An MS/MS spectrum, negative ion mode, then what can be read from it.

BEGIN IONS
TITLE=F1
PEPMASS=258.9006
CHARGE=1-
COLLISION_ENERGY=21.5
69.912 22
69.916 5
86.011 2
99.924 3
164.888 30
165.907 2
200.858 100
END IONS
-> Reads as inorganic or metal-containing ion. It comes off at 32.8 min.

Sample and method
Organism or sample type: Solanum lycopersicum
Instrument: Thermo Q Exactive Plus Orbitrap
Study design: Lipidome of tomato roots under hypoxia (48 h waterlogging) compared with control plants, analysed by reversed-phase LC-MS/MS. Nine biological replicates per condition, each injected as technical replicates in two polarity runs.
Material: roots
Method: C30 reversed phase, negative mode
Extract: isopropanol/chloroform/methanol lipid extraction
Treatment: control (no waterlogging)
Strain: Moneymaker
Data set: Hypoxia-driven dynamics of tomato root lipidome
